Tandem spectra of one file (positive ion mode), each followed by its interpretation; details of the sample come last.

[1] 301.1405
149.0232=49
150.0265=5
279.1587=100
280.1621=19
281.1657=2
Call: Best ion formula, uncertain: C16H22NaO4+. Much of the strong signal is not assigned to this ion.

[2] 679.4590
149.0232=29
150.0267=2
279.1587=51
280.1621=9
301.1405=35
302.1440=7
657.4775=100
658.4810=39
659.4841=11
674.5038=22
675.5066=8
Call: The ion is C33H68NaO12+. This ion alone may not settle the call. Much of the strong signal is not assigned to this ion.

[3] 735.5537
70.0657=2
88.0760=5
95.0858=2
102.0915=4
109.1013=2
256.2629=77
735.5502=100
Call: Fragments with one fitting formula: 102.0915 C5H12NO+, 88.0760 C4H10NO+. Energy setting: 25.

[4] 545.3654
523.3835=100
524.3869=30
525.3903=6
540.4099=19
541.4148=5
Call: The ion is C27H54NaO9+. This ion alone may not settle the call. Much of the strong signal is not assigned to this ion.

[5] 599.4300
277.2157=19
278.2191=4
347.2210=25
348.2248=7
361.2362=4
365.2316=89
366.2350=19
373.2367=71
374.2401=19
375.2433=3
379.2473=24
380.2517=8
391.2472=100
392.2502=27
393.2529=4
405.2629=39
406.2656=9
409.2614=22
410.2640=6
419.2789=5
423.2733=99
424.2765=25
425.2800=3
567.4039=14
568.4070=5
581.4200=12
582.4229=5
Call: Best ion formula, uncertain: C37H59O6+. Estimated probability 0.53.
Peak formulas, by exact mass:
m/z 277.2157 C18H29O2+
m/z 347.2210 C21H31O4+
m/z 365.2316 C21H33O5+
m/z 373.2367 C23H33O4+
m/z 379.2473 C22H35O5+
m/z 391.2472 C23H35O5+
m/z 405.2629 C24H37O5+
m/z 419.2789 C25H39O5+
m/z 423.2733 C24H39O6+
m/z 567.4039 C36H55O5+ (CH4O lost)
m/z 581.4200 C37H57O5+ (H2O lost)

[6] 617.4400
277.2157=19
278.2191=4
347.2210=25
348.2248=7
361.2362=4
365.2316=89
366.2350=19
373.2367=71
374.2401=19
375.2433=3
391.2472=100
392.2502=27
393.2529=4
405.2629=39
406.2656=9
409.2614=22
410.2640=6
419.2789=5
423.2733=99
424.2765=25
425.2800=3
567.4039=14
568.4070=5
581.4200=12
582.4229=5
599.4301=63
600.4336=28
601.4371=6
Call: Best ion formula, uncertain: C37H61O7+. Estimated probability 0.82.
Peak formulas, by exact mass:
m/z 277.2157 C18H29O2+
m/z 347.2210 C21H31O4+
m/z 365.2316 C21H33O5+
m/z 373.2367 C23H33O4+
m/z 391.2472 C23H35O5+
m/z 405.2629 C24H37O5+
m/z 419.2789 C25H39O5+
m/z 423.2733 C24H39O6+
m/z 567.4039 C36H55O5+ (CH6O2 lost)
m/z 581.4200 C37H57O5+ (2 H2O lost)
m/z 599.4301 C37H59O6+ (H2O lost)

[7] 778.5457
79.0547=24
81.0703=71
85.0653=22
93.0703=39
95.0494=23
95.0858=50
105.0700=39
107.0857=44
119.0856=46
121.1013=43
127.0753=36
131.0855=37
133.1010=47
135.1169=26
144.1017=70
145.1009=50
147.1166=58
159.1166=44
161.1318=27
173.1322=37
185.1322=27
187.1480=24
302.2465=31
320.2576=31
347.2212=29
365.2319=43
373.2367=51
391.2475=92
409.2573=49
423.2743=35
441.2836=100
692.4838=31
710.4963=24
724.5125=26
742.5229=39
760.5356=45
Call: Neutral losses: H2O to 760.5356. Fragments with one fitting formula: 173.1322 C13H17+, 159.1166 C12H15+, 147.1166 C11H15+, 145.1009 C11H13+, 144.1017 C7H14NO2+, 135.1169 C10H15+, 133.1010 C10H13+, 131.0855 C10H11+, 127.0753 C7H11O2+, 121.1013 C9H13+, 119.0856 C9H11+, 107.0857 C8H11+, 105.0700 C8H9+, 95.0858 C7H11+, 95.0494 C6H7O+, 93.0703 C7H9+, 85.0653 C5H9O+, 81.0703 C6H9+, 79.0547 C6H7+. Energy setting: 25.

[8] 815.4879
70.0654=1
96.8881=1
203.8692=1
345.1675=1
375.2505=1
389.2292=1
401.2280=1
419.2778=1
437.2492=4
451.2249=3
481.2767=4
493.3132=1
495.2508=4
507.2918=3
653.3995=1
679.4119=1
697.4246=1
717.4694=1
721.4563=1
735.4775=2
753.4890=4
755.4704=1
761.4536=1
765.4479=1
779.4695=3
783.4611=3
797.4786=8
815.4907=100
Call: Neutral losses: H2O to 797.4786, 2 H2O to 779.4695. Fragments with one fitting formula: 70.0654 C4H8N+. Energy setting: 25.

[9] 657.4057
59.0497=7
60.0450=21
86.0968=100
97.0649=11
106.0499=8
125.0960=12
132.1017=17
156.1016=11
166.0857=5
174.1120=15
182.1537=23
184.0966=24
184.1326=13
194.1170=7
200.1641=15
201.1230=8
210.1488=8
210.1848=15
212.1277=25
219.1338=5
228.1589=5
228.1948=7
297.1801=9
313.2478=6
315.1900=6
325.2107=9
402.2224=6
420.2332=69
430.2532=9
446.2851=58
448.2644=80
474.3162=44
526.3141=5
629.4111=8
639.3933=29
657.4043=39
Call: Fragments with one fitting formula: 174.1120 C8H16NO3+, 156.1016 C8H14NO2+, 132.1017 C6H14NO2+, 125.0960 C8H13O+, 106.0499 C3H8NO3+, 97.0649 C6H9O+, 86.0968 C5H12N+. Often a marker: 86.0968 (leucine or isoleucine immonium); isomers are possible. Formula candidates: C32H57N4O10+ (84% of fragment height). Energy setting: 25.

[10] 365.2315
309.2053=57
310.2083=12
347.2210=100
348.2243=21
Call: Best ion formula, uncertain: C21H33O5+. Estimated probability 0.88.
Peak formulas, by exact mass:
m/z 309.2053 C18H29O4+ (C3H4O lost)
m/z 347.2210 C21H31O4+ (H2O lost)

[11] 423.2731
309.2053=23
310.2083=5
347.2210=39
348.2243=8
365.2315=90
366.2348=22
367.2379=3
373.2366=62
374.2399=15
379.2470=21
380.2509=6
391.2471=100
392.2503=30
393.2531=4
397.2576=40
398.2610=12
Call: The ion is C24H39O6+. This scan alone may not settle the call. Estimated probability 0.95.
Peak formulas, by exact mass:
m/z 309.2053 C18H29O4+
m/z 347.2210 C21H31O4+ (C3H8O2 lost)
m/z 365.2315 C21H33O5+ (C3H6O lost)
m/z 373.2366 C23H33O4+ (CH6O2 lost)
m/z 379.2470 C22H35O5+ (C2H4O lost)
m/z 391.2471 C23H35O5+ (CH4O lost)
m/z 397.2576 C22H37O6+ (C2H2 lost)

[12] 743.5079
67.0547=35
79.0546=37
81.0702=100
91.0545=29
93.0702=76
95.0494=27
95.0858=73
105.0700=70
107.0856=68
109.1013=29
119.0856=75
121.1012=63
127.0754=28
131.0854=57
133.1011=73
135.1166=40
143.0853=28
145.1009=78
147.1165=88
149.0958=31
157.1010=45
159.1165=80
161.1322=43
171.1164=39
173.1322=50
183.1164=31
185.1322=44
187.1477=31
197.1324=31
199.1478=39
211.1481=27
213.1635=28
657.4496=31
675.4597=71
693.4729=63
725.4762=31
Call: Best ion formula, uncertain: C44H71O9+. Estimated probability 0.53. Energy setting: 25.
Peak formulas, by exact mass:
m/z 67.0547 C5H7+
m/z 79.0546 C6H7+
m/z 81.0702 C6H9+
m/z 91.0545 C7H7+
m/z 93.0702 C7H9+
m/z 95.0494 C6H7O+
m/z 95.0858 C7H11+
m/z 105.0700 C8H9+
m/z 107.0856 C8H11+
m/z 109.1013 C8H13+
m/z 119.0856 C9H11+
m/z 121.1012 C9H13+
m/z 127.0754 C7H11O2+
m/z 131.0854 C10H11+
m/z 133.1011 C10H13+
m/z 135.1166 C10H15+
m/z 143.0853 C11H11+
m/z 145.1009 C11H13+
m/z 147.1165 C11H15+
m/z 149.0958 C10H13O+
m/z 157.1010 C12H13+
m/z 159.1165 C12H15+
m/z 161.1322 C12H17+
m/z 171.1164 C13H15+
m/z 173.1322 C13H17+
m/z 183.1164 C14H15+
m/z 185.1322 C14H17+
m/z 187.1477 C14H19+
m/z 197.1324 C15H17+
m/z 199.1478 C15H19+
m/z 211.1481 C16H19+
m/z 213.1635 C16H21+
m/z 693.4729 C43H65O7+ (CH6O2 lost)

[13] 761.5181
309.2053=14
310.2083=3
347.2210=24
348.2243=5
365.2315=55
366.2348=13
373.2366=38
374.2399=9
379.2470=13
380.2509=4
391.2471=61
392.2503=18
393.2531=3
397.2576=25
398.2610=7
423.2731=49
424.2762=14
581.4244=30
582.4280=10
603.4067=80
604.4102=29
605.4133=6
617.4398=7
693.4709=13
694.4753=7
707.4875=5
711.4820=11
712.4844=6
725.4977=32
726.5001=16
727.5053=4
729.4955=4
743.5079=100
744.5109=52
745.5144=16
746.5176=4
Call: Best ion formula, uncertain: C44H73O10+. Estimated probability 0.55.
Peak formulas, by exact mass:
m/z 309.2053 C18H29O4+
m/z 347.2210 C21H31O4+
m/z 365.2315 C21H33O5+
m/z 373.2366 C23H33O4+
m/z 379.2470 C22H35O5+
m/z 391.2471 C23H35O5+
m/z 397.2576 C22H37O6+
m/z 423.2731 C24H39O6+
m/z 617.4398 C37H61O7+
m/z 693.4709 C43H65O7+ (CH8O3 lost)
m/z 707.4875 C44H67O7+ (3 H2O lost)
m/z 711.4820 C43H67O8+ (CH6O2 lost)
m/z 725.4977 C44H69O8+ (2 H2O lost)
m/z 743.5079 C44H71O9+ (H2O lost)

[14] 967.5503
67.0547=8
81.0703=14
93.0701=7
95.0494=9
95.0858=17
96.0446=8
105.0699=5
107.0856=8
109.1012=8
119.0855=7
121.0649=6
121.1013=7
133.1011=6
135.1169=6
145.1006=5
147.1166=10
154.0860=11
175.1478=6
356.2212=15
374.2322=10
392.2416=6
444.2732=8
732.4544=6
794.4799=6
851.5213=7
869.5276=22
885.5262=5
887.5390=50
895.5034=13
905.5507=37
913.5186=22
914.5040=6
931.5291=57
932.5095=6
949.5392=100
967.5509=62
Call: Neutral losses: 3 H2O to 913.5186. Fragments with one fitting formula: 154.0860 C8H12NO2+, 147.1166 C11H15+, 135.1169 C10H15+, 133.1011 C10H13+, 121.1013 C9H13+, 121.0649 C8H9O+, 119.0855 C9H11+, 109.1012 C8H13+, 107.0856 C8H11+, 105.0699 C8H9+, 96.0446 C5H6NO+, 95.0858 C7H11+, 95.0494 C6H7O+, 93.0701 C7H9+, 81.0703 C6H9+, 67.0547 C5H7+. Energy setting: 25.

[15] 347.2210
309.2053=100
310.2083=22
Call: The ion is C21H31O4+. This scan alone may not settle the call. Estimated probability 0.97.
Peak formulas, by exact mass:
m/z 309.2053 C18H29O4+ (C3H2 lost)

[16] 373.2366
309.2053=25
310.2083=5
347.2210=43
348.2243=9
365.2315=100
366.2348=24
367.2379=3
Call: The ion is C23H33O4+. This scan alone may not settle the call. Much of the strong signal is not assigned to this ion.
